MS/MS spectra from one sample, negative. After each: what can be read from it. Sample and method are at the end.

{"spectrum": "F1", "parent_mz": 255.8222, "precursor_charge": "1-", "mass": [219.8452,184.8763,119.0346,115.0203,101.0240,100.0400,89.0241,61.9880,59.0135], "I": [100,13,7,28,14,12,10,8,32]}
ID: Reads as inorganic or metal-containing ion. A better scan would help confirm this. Confidence 0.78. The spectrum may be mixed. RT = 383 s Collision energy 35.

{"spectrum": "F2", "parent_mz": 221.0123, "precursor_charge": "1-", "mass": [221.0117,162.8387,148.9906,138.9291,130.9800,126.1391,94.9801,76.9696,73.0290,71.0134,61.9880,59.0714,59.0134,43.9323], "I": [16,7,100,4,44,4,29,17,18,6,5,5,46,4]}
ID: Tentative formulas, best first: C7H9O6S- (score 0.88, explains 75%). If right, neutral C7H10O6S, [M-H]-. Assuming C7H9O6S-: fragments: 148.9906 C4H5O4S-, 130.9800 C4H3O3S-, 94.9801 CH3O3S-, 76.9696 CHO2S-, 73.0290 C3H5O2-, 71.0134 C3H3O2-, 59.0134 C2H3O2-. RT = 383 s Collision energy 35.

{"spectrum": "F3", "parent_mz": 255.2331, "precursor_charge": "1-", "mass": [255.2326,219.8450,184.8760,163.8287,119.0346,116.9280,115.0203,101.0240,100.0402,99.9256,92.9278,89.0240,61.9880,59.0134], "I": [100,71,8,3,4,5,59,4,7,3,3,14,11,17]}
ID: Ion formula probably C16H31O2-. RT = 383 s Collision energy 35.

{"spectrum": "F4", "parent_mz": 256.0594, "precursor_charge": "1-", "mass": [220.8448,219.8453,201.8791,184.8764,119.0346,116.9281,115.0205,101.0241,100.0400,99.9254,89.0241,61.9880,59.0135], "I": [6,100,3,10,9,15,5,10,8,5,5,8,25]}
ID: Ion formula probably C8H15ClNO6-. Much of the strong signal is not assigned to this ion. RT = 383 s Collision energy 35.

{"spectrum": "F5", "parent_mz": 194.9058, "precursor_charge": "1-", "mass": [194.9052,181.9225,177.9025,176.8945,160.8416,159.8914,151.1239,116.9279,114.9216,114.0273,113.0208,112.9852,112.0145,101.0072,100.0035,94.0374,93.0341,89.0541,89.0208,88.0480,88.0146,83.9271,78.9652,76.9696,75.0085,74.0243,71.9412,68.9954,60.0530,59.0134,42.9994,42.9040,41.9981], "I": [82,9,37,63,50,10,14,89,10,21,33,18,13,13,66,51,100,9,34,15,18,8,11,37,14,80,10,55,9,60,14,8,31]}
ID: Probably not a sample metabolite as such: iron adduct ion, FeC2H3O5S-. A better scan would help confirm this. Confidence 0.77. RT = 384 s Collision energy 35.

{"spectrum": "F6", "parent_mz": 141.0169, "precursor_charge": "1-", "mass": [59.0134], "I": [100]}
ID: The ion is C4H6NaO4-. Another ion of the same compound would help confirm this. Confidence 0.92. RT = 384 s Collision energy 35.
Fragment ions: m/z 59.0134 C2H3O2-

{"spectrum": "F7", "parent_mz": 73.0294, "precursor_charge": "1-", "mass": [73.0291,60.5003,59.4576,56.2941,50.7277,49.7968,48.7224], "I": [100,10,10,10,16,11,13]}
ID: The ion is C3H5O2-. A better scan would help confirm this. RT = 384 s Collision energy 35.

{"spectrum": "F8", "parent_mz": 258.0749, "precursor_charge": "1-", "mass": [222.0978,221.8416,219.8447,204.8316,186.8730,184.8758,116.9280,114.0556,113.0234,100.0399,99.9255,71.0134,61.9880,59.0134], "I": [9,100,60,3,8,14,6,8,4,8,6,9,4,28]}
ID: By mass alone: 114.0556 C5H8NO2-, 100.0399 C4H6NO2-, 71.0134 C3H3O2-, 59.0134 C2H3O2-. The spectrum may be mixed. RT = 386 s Collision energy 35.

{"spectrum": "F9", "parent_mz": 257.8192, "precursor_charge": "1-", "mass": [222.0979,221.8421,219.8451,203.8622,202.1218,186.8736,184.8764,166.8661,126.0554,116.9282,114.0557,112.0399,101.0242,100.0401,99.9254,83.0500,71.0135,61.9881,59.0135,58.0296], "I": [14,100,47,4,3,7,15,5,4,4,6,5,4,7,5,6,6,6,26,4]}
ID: Reads as inorganic or metal-containing ion. Confidence 0.80. The spectrum may be mixed. RT = 387 s Collision energy 35.

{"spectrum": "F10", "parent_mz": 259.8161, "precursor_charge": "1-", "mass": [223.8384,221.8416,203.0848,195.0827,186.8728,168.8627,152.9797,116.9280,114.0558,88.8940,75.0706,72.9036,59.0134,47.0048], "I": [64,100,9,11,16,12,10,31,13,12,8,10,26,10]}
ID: Reads as inorganic or metal-containing ion. Confidence 0.65. RT = 387 s Collision energy 35.

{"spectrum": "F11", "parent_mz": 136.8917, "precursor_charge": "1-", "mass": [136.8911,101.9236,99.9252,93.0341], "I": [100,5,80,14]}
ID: Reads as inorganic or metal-containing ion. Confidence 0.80. RT = 388 s Collision energy 35.

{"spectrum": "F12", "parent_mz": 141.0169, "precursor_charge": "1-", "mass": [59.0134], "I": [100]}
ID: The ion is C4H6NaO4-. Another ion of the same compound would help confirm this. Confidence 0.93. RT = 389 s Collision energy 35.
Fragment ions: m/z 59.0134 C2H3O2-

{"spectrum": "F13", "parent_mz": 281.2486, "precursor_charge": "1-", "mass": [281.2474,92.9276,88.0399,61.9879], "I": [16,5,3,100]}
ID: Ion formula probably C18H33O2-. Much of the strong signal is not assigned to this ion. RT = 389 s Collision energy 35.

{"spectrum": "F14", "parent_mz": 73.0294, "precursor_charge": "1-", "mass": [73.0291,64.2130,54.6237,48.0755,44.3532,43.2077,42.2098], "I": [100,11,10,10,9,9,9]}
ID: Ion formula probably C3H5O2-. A better scan would help confirm this. RT = 389 s Collision energy 35.

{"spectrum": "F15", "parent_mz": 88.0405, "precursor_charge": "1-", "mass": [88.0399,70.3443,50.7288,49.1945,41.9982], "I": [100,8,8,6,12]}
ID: The ion is C3H6NO2-. A better scan would help confirm this. RT = 390 s Collision energy 35.

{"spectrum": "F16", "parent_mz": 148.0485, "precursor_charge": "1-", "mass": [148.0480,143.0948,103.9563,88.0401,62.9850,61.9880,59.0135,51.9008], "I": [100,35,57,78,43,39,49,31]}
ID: Ion formula probably C9H7O2-. What was isolated is the M+1 isotope of that ion. RT = 391 s Collision energy 35.

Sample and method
Species: Homo sapiens
Instrument: Thermo Orbitrap Fusion Lumos Tribrid
Treatment: CD19 CAR T cell therapy
Time: day 28 after CAR T infusion
Material: bone marrow serum
Method: HILIC negative
Clinical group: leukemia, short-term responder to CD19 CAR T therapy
Run details: outcome: Short term responders
Dataset: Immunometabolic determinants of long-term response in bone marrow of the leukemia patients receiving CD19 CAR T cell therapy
